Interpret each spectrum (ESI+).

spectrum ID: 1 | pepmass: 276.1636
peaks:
88.076 / 124 <C4H10NO+ (loss of C9H16O2S)>
102.056 / 139 <C4H8NO2+ (loss of C9H18OS)>
104.052 / 883 <C4H10NS+ (loss of C9H16O3)>
120.080 / 294 <C8H10N+ (loss of C5H16O3S)>
121.074 / 105
133.033 / 166 <C5H9O2S+ (*C(CCSC)C(=O)O)>
150.057 / 999 <C5H12NO2S+ (*NC(CCSC)C(=O)O)>
151.064 / 283
152.152 / 101
158.095 / 93 <C11H12N+ (loss of C2H14O3S)>
163.101 / 116
172.075 / 298
186.091 / 97
218.112 / 93
228.140 / 240 <C12H22NOS+ (loss of CH4O2)>
229.146 / 174
252.147 / 93
274.277 / 705
Call: [M+H]+ of C13H25NO3S, probably Met-C8:0, CCCCCCCC(=O)NC(CCSC)C(=O)O. (p = 0.80). Observed at 3.5 min.
Candidates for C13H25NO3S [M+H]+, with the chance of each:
- Met-C8:0, CCCCCCCC(=O)NC(CCSC)C(=O)O, p=80%
- none of these, p=20%

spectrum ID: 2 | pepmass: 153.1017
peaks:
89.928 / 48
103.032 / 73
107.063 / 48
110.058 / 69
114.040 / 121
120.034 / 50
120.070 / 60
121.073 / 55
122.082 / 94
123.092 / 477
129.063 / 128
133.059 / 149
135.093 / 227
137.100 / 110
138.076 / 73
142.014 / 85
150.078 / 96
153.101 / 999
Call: Best ion formula, uncertain: C8H13N2O+. Observed at 3.5 min.

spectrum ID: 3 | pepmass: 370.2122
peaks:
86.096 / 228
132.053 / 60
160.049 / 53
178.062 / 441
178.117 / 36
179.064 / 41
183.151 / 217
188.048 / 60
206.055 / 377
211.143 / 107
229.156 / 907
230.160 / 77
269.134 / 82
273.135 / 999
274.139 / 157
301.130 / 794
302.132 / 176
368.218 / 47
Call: Fragments with one fitting formula: 86.096 C5H12N+. Ranked ion formulas (unconfirmed): C21H28N3O3+, score 0.19. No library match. Observed at 3.4 min.

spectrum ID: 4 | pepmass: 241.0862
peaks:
105.034 / 19
152.062 / 215
153.069 / 89 <C12H9+ (loss of C3H4O3)>
179.064 / 19
209.060 / 999 <C14H9O2+ (loss of CH4O)>
210.064 / 174
225.160 / 19
Call: [M+H]+ of C15H12O3, probably Methyl 2-benzoylbenzoate, COC(=O)c1ccccc1C(=O)c1ccccc1. Class: Benzene and substituted derivatives. (p = 0.78). Observed at 3.6 min.
Candidates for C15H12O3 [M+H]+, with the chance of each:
- Methyl 2-benzoylbenzoate, COC(=O)c1ccccc1C(=O)c1ccccc1, p=78%
- none of these, p=22%

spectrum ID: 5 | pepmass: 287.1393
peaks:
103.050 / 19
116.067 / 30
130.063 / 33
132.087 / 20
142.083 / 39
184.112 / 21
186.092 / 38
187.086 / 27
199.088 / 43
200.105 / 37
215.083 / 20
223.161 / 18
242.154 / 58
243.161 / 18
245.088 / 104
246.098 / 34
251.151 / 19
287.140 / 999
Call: Best ion formula, uncertain: C16H19N2O3+. A better scan would help confirm this. Observed at 3.6 min.

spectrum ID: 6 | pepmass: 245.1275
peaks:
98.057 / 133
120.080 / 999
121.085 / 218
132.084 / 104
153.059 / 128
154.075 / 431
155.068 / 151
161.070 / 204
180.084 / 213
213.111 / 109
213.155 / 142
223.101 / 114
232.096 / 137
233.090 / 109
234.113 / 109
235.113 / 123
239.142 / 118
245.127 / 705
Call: Tentatively cyclo(L-Phe-D-Pro), O=C1NC(Cc2ccccc2)C(=O)N2CCCC12 or a related isomer (C14H16N2O2, [M+H]+). Observed at 3.6 min.

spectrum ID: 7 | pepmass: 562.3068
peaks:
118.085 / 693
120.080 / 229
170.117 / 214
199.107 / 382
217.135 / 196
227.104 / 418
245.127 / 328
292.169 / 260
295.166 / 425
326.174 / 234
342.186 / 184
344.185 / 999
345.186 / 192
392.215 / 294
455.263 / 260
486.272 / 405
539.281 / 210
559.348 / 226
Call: Fragments with one fitting formula: 118.085 C5H12NO2+. No confident formula. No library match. Observed at 3.5 min.

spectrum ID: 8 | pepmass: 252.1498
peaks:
84.044 / 28
109.076 / 23
110.073 / 32
113.964 / 22
122.082 / 20
123.091 / 612 <C7H11N2+ (loss of C9H7N)>
130.065 / 659 <C9H8N+ (loss of C7H10N2)>
131.069 / 53
135.090 / 27 <C8H11N2+ (loss of C8H7N)>
163.120 / 32
165.053 / 26
166.062 / 22
177.107 / 28
195.112 / 63
211.147 / 66
223.146 / 22
249.024 / 29
252.152 / 999 <C16H18N3+ (precursor)>
Call: C16H18N3+; most likely C16H17N3 as [M+H]+. No structure assigned. A better scan would help confirm this. (p = 0.72). Observed at 3.4 min.

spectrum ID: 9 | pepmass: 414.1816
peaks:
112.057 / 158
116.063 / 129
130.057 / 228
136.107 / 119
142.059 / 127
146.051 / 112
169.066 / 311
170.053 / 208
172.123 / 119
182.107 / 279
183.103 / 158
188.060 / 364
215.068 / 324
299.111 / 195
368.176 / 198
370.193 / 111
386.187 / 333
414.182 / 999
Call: Neutral losses: CO to 386.187, CO2 to 370.193, CH2O2 to 368.176. No confident formula. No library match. Observed at 3.3 min.

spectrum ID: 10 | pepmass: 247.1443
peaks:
113.102 / 54
120.081 / 37 <C8H10N+ (loss of C6H9NO2)>
121.083 / 42
133.074 / 150
144.066 / 42
145.077 / 239 <C9H9N2+ (loss of C5H10O2)>
159.093 / 364 <C10H11N2+ (loss of C4H8O2)>
171.092 / 57 <C11H11N2+ (loss of C3H8O2)>
173.070 / 40 <C10H9N2O+ (loss of C4H10O)>
191.986 / 38
201.139 / 444 <C13H17N2+ (loss of CH2O2)>
202.126 / 41
202.145 / 65
210.143 / 38
218.148 / 40
223.045 / 44
224.089 / 40
247.146 / 999 <C14H19N2O2+ (precursor)>
Call: Best ion formula, uncertain: C14H19N2O2+. (p = 0.86). Observed at 3.5 min.

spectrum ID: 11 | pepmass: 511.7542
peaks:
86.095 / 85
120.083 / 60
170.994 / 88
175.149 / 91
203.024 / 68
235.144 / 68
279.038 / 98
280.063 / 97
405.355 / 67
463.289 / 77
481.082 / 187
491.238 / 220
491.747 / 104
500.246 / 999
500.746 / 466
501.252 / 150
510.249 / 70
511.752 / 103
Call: Neutral losses: HF to 491.747. Fragments with one fitting formula: 86.095 C5H12N+. No confident formula. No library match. Observed at 3.6 min.

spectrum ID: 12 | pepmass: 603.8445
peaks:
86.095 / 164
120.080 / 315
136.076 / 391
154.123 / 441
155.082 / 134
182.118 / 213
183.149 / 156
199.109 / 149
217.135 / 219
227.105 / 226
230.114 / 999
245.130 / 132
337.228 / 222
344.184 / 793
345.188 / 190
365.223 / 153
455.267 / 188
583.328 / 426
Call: Fragments with one fitting formula: 86.095 C5H12N+. No confident formula. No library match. Observed at 3.4 min.

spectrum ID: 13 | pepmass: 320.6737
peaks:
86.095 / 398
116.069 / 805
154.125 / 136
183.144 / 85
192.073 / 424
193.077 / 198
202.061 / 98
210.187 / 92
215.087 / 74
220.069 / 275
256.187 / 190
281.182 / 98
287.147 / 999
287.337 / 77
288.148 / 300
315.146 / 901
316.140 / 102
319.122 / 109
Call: Fragments with one fitting formula: 116.069 C5H10NO2+, 86.095 C5H12N+. No confident formula. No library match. Observed at 3.3 min.

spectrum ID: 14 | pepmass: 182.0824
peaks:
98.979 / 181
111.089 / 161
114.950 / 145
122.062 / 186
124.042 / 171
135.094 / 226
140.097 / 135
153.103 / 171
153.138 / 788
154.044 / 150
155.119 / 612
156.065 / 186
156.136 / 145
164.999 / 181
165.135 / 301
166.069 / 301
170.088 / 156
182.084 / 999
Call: Neutral losses: C2H4O2 to 122.062. No confident formula. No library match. Observed at 3.5 min.

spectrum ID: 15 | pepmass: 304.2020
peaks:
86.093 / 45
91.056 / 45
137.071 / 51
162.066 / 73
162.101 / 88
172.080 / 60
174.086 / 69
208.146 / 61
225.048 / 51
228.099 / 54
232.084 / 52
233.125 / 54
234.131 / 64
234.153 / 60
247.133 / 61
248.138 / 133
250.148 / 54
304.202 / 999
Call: Composition C17H26N3O2+; not identified further. A better scan would help confirm this. Observed at 3.5 min.

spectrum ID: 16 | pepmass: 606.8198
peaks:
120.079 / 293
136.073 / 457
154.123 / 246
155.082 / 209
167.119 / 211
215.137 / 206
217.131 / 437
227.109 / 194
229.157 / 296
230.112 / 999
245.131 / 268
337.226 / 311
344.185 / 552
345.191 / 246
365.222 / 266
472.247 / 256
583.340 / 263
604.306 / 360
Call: No confident formula. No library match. Observed at 3.4 min.

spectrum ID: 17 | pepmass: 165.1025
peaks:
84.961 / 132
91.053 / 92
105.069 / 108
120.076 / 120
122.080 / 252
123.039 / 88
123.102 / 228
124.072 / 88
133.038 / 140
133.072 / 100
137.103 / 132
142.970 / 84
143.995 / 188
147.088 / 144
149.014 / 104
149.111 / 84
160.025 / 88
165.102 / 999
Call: Best ion formula, uncertain: C9H13N2O+. A better scan would help confirm this. Observed at 3.6 min.

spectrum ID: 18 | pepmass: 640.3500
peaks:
116.072 / 325 <C5H10NO2+>
120.081 / 151 <C8H10N+>
154.123 / 235 <C9H16NO+>
183.148 / 303 <C10H19N2O+>
192.076 / 526 <C9H10N3O2+>
211.145 / 665 <C11H19N2O2+>
220.071 / 545 <C10H10N3O3+>
229.154 / 260 <C11H21N2O3+>
245.113 / 163
263.138 / 290 <C14H19N2O3+>
287.149 / 630
288.156 / 188
315.145 / 371
326.207 / 999
327.209 / 235
360.191 / 933
361.194 / 197
412.197 / 570 <C21H26N5O4+>
Call: C32H46N7O7+; most likely C32H45N7O7 as [M+H]+. No structure assigned. Class: Carboxylic acids and derivatives. (p = 0.77). Observed at 3.3 min.

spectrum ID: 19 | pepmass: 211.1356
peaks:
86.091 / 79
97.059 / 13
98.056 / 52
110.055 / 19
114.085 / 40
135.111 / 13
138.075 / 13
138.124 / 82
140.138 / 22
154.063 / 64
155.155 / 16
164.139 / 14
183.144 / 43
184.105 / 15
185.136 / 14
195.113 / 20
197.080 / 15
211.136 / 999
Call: No confident formula. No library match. Observed at 3.3 min.

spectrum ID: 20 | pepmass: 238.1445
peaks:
91.053 / 32 <C7H7+ (loss of C6H13NO3)>
109.066 / 87 <C7H9O+ (loss of C6H11NO2)>
121.056 / 33
126.058 / 46
129.063 / 30
136.078 / 42
136.113 / 63 <C9H14N+ (loss of C4H6O3)>
138.092 / 34 <C8H12NO+ (loss of C5H8O2)>
148.077 / 118 <C9H10NO+ (loss of C4H10O2)>
150.118 / 30
152.094 / 30
178.123 / 540 <C11H16NO+ (loss of C2H4O2)>
179.128 / 115
180.139 / 31 <C11H18NO+ (loss of C2H2O2)>
191.144 / 35
197.126 / 45
207.107 / 33
238.144 / 999 <C13H20NO3+ (precursor)>
Call: C13H20NO3+; most likely C13H19NO3 as [M+H]+. No structure assigned. (p = 0.81). Observed at 3.4 min.

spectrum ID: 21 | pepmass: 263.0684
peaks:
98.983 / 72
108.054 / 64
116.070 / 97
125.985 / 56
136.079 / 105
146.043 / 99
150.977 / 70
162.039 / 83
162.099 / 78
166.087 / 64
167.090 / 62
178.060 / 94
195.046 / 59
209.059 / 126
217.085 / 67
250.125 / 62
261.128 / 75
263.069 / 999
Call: Composition C15H12NaO3+; not identified further. This ion alone may not settle the call. Observed at 3.6 min.

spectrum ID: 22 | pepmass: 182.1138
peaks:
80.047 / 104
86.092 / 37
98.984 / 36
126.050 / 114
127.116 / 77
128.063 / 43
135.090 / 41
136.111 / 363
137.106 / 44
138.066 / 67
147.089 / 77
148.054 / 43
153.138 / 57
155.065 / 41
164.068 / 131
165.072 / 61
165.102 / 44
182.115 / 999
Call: Neutral losses: C4H8 to 126.050. No confident formula. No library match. Observed at 3.3 min.

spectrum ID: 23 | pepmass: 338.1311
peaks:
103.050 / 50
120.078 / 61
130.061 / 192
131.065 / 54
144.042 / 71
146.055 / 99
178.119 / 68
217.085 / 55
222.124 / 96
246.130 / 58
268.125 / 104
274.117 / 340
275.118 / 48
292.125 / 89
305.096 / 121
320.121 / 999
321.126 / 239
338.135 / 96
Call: Neutral losses: H2O to 320.121. Ranked ion formulas (unconfirmed): C16H18F2N3O3+, score 0.09. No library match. Observed at 3.3 min.

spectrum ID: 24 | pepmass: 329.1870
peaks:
86.096 / 109 <C5H12N+>
94.029 / 93 <C5H4NO+>
105.032 / 70
116.041 / 81
148.075 / 999 <C9H10NO+ (loss of C10H15NO2)>
181.074 / 70 <C12H9N2+ (loss of C7H16O3)>
182.108 / 158
184.103 / 74
188.067 / 74
197.133 / 88 <C15H17+ (loss of C4H8N2O3)>
208.098 / 969 <C11H14NO3+ (loss of C8H11N)>
209.099 / 102
211.144 / 91 <C11H19N2O2+ (loss of C8H6O)>
217.113 / 102
238.099 / 74
283.097 / 112
289.066 / 116
329.185 / 945 <C19H25N2O3+ (precursor)>
Call: C19H25N2O3+; most likely C19H24N2O3 as [M+H]+. No structure assigned. A better scan would help confirm this. (p = 0.77). Observed at 3.5 min.

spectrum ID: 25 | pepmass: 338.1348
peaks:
86.095 / 110 <C5H12N+>
120.078 / 103
122.060 / 110 <C7H8NO+>
130.063 / 279
144.041 / 191
146.059 / 221 <C9H8NO+ (loss of C6H12N2O5)>
184.090 / 96
223.082 / 117
246.126 / 138
260.100 / 109
268.126 / 166 <C12H18N3O4+ (loss of C3H2O2)>
274.118 / 466 <C14H16N3O3+ (loss of CH2O2 + H2O)>
275.121 / 110
292.125 / 138
307.069 / 95
320.126 / 999 <C15H18N3O5+ (loss of H2O)>
321.126 / 228
336.163 / 142
Call: Best ion formula, uncertain: C15H20N3O6+. (p = 0.58). Observed at 3.3 min.

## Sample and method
Species: Staphylococcus haemolyticus
Acquired on: maXis 4G
Run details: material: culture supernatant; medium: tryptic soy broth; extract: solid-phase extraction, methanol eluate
Dataset: AMG Bloom Attack
